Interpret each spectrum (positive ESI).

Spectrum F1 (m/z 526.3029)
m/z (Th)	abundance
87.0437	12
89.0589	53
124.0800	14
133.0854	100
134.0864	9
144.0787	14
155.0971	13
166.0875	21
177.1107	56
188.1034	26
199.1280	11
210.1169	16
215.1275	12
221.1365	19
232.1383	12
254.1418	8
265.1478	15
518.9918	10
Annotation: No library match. No confident formula. Low-mass fragments fit 89.0589 C4H9O2+, 87.0437 C4H7O2+. Commonly read as 89.0589 (polyethylene glycol unit), though other structures fit. Retention 231 s.

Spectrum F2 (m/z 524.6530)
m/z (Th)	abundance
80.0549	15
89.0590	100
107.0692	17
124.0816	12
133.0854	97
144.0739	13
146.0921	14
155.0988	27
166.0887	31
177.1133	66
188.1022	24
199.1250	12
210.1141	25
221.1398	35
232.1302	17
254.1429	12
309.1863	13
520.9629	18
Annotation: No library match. No confident formula. Low-mass fragments fit 107.0692 C4H11O3+, 89.0590 C4H9O2+. Commonly read as 89.0590 (polyethylene glycol unit), though other structures fit. Retention 231 s.

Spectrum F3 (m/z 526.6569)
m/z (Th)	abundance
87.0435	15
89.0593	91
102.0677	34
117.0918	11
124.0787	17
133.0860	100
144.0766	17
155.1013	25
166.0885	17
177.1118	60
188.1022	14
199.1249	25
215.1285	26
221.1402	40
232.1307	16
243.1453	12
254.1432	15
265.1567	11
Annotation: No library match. No confident formula. Low-mass fragments fit 133.0860 C6H13O3+, 89.0593 C4H9O2+, 87.0435 C4H7O2+. Commonly read as 133.0860 (polyethylene glycol unit), 89.0593 (polyethylene glycol unit), though other structures fit. Retention 232 s.

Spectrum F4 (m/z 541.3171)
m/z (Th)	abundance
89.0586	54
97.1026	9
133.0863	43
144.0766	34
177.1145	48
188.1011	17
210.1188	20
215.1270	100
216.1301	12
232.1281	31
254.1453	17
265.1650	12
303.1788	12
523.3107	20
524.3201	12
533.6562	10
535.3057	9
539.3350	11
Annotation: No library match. No confident formula. Low-mass fragments fit 133.0863 C6H13O3+, 89.0586 C4H9O2+. Commonly read as 133.0863 (polyethylene glycol unit), 89.0586 (polyethylene glycol unit), though other structures fit. Retention 232 s.

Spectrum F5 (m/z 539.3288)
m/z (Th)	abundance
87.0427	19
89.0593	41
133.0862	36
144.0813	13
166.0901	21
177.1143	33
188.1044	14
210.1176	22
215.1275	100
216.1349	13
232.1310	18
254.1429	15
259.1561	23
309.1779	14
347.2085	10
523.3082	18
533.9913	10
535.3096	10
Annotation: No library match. No confident formula. Low-mass fragments fit 144.0813 C10H10N+, 133.0862 C6H13O3+, 89.0593 C4H9O2+. Commonly read as 133.0862 (polyethylene glycol unit), 89.0593 (polyethylene glycol unit), though other structures fit. Retention 232 s.

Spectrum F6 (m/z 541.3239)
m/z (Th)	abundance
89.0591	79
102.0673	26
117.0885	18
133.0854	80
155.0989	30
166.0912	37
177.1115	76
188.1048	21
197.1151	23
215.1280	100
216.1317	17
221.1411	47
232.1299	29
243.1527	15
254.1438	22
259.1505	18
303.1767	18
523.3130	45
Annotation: Ion C25H49O12+, likely [M+H]+ of C25H48O12; structure open. This scan alone may not settle the call. Estimated probability 0.84. Retention 233 s.
Chance of each structure for C25H48O12 [M+H]+: O=C(O)CCCCCCCC(=O)OCCOCCOCCOCCOCCOCCOCCOCCO (in silico) (0.15) | not listed (0.85)

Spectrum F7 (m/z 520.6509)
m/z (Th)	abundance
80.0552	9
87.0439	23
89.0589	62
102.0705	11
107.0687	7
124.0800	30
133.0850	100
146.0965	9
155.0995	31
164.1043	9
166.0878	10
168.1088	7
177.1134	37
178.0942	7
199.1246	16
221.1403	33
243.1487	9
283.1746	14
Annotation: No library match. No confident formula. Low-mass fragments fit 146.0965 C10H12N+, 89.0589 C4H9O2+, 87.0439 C4H7O2+. Commonly read as 89.0589 (polyethylene glycol unit), though other structures fit. Retention 233 s.

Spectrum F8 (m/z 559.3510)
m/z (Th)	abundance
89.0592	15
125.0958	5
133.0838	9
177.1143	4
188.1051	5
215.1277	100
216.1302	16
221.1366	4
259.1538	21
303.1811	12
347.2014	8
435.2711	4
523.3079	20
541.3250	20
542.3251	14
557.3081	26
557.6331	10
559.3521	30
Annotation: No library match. No confident formula. Losses from the precursor: NH3 to 542.3251. Low-mass fragments fit 89.0592 C4H9O2+. Commonly read as 89.0592 (polyethylene glycol unit), though other structures fit. Retention 233 s.

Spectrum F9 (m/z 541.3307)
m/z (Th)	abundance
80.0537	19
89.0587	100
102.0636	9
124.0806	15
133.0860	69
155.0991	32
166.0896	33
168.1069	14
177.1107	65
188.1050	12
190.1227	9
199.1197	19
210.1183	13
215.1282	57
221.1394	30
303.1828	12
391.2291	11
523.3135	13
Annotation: Ion formula probably C27H50NaO9+. The call may need more than this one scan. Estimated probability 0.55. Retention 234 s.
Chance of each structure for C27H50O9 [M+Na]+: CCCCCCCCC(CC(=O)O)OC(=O)CC(CCCCCCC)OC1OC(C)C(O)C(O)C1O (in silico) (0.08) | CCCCCCCC(CC(=O)OC)OC(=O)CC(CCCCCCC)OC1OC(C)C(O)C(O)C1O (in silico) (0.03) | not listed (0.89)

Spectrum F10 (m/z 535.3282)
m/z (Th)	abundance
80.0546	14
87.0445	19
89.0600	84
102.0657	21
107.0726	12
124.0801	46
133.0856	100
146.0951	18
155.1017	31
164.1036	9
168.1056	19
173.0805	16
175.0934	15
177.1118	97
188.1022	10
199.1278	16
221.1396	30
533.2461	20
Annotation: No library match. No confident formula. Low-mass fragments fit 102.0657 C3H8N3O+, 89.0600 C4H9O2+, 87.0445 C4H7O2+. Commonly read as 89.0600 (polyethylene glycol unit), though other structures fit. Retention 234 s.

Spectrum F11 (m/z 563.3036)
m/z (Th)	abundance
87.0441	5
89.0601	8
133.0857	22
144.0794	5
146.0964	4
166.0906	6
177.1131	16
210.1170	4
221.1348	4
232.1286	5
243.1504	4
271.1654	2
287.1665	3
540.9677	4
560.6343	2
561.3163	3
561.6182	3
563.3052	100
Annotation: Ion formula probably C27H47O12+. This scan alone may not settle the call. Retention 234 s.

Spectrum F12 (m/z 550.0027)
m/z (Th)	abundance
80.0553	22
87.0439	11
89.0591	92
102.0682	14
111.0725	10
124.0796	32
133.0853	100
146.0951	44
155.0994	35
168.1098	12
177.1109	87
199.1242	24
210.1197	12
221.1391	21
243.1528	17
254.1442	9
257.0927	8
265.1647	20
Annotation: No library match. No confident formula. Low-mass fragments fit 89.0591 C4H9O2+, 87.0439 C4H7O2+. Commonly read as 89.0591 (polyethylene glycol unit), though other structures fit. Retention 234 s.

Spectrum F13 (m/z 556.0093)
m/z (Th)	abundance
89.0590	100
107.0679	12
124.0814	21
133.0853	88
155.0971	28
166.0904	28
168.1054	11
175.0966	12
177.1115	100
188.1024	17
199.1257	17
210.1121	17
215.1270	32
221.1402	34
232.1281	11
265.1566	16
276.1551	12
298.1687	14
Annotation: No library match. No confident formula. Low-mass fragments fit 89.0590 C4H9O2+. Commonly read as 89.0590 (polyethylene glycol unit), though other structures fit. Retention 235 s.

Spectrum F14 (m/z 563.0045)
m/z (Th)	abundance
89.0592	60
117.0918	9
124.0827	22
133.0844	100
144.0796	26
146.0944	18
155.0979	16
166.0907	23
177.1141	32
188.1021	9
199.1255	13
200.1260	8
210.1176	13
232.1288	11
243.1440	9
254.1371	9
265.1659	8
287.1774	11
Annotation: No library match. No confident formula. Low-mass fragments fit 117.0918 C6H13O2+, 89.0592 C4H9O2+. Commonly read as 89.0592 (polyethylene glycol unit), though other structures fit. Retention 235 s.

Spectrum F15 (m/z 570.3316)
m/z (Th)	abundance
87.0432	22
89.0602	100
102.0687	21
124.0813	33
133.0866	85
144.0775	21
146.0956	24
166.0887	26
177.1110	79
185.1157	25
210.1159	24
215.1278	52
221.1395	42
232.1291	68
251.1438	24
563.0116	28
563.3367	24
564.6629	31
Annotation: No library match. No confident formula. Low-mass fragments fit 146.0956 C10H12N+, 133.0866 C6H13O3+, 89.0602 C4H9O2+. Commonly read as 133.0866 (polyethylene glycol unit), 89.0602 (polyethylene glycol unit), though other structures fit. Retention 235 s.

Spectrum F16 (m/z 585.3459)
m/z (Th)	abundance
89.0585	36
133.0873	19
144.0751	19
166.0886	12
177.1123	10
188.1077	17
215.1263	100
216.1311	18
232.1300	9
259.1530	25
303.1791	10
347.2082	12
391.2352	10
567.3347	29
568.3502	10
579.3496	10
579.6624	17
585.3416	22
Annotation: Ion C27H53O13+, likely [M+H]+ of C27H52O13; structure open. This scan alone may not settle the call. Estimated probability 0.76. Retention 235 s.
Chance of each structure for C27H52O13 [M+H]+: C#CCOCCOCCOCCOCCOCCOCCOCCOCCOCCOCCOCCOCCO (0.35) | not listed (0.65)

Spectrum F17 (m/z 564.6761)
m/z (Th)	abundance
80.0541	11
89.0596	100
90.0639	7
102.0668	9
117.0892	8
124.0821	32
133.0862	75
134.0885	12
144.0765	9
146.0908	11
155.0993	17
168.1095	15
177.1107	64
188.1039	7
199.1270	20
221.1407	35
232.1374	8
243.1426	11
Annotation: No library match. No confident formula. Low-mass fragments fit 133.0862 C6H13O3+, 89.0596 C4H9O2+. Commonly read as 133.0862 (polyethylene glycol unit), 89.0596 (polyethylene glycol unit), though other structures fit. Retention 236 s.

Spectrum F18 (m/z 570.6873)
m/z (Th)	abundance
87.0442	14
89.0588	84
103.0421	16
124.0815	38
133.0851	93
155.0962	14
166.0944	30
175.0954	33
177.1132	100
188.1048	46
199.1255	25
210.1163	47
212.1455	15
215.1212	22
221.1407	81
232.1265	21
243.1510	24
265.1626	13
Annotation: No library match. No confident formula. Low-mass fragments fit 89.0588 C4H9O2+, 87.0442 C4H7O2+. Commonly read as 89.0588 (polyethylene glycol unit), though other structures fit. Retention 236 s.

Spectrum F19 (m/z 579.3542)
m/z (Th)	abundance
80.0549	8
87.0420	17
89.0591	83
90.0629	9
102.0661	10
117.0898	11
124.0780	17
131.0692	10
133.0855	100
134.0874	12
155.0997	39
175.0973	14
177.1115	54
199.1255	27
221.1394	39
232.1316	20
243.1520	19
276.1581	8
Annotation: Ion formula probably C32H51O9+. This scan alone may not settle the call. Estimated probability 0.82. Retention 237 s.

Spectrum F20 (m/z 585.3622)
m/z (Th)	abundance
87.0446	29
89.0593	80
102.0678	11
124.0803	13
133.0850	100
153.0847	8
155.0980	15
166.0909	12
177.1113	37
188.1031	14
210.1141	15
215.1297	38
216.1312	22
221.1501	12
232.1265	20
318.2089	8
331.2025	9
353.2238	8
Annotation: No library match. No confident formula. Low-mass fragments fit 89.0593 C4H9O2+, 87.0446 C4H7O2+. Commonly read as 89.0593 (polyethylene glycol unit), though other structures fit. Retention 237 s.

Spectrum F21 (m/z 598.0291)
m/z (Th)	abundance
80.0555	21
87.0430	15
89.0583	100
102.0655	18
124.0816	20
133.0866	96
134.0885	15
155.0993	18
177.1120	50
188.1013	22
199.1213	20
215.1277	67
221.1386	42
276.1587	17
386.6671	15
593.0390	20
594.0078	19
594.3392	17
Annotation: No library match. No confident formula. Low-mass fragments fit 133.0866 C6H13O3+, 102.0655 C3H8N3O+, 87.0430 C4H7O2+. Commonly read as 133.0866 (polyethylene glycol unit), though other structures fit. Retention 237 s.

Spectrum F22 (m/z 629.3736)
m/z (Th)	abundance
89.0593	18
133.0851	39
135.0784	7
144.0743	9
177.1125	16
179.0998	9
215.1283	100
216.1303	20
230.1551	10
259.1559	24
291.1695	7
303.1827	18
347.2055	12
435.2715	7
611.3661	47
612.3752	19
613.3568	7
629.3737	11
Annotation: Ion formula probably C29H57O14+. This scan alone may not settle the call. Estimated probability 0.81. Retention 238 s.
Chance of each structure for C29H56O14 [M+H]+: C#CCOCCOCCOCCOCCOCCOCCOCCOCCOCCOCCOCCOCCOCCO (0.31) | not listed (0.69)

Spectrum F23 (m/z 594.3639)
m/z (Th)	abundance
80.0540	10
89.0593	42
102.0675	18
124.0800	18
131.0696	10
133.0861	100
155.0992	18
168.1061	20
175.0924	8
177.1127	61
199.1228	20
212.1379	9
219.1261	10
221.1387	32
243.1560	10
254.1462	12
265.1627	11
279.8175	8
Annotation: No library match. No confident formula. Low-mass fragments fit 133.0861 C6H13O3+, 89.0593 C4H9O2+. Commonly read as 133.0861 (polyethylene glycol unit), 89.0593 (polyethylene glycol unit), though other structures fit. Retention 238 s.

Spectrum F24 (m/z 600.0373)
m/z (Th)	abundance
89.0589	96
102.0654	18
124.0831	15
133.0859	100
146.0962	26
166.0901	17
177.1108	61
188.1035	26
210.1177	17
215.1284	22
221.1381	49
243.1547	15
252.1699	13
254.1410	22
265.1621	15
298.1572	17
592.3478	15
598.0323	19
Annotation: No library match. No confident formula. Low-mass fragments fit 146.0962 C10H12N+, 133.0859 C6H13O3+, 89.0589 C4H9O2+. Commonly read as 133.0859 (polyethylene glycol unit), 89.0589 (polyethylene glycol unit), though other structures fit. Retention 238 s.

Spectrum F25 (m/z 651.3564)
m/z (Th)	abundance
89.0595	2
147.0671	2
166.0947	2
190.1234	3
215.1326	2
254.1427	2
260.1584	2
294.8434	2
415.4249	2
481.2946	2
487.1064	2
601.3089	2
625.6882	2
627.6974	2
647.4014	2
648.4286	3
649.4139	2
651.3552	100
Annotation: Ion formula probably C29H56NaO14+. This ion alone may not settle the call. Retention 239 s.

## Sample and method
Sample origin: Homo sapiens
Mass spectrometer: maXis
Preparation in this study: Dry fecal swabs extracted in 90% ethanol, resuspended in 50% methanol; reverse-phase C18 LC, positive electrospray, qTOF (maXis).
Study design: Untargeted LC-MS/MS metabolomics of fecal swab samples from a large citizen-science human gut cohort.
Clinical group: healthy
Material: feces
Extract: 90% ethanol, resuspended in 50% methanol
Title: AmericanGut3K dataset
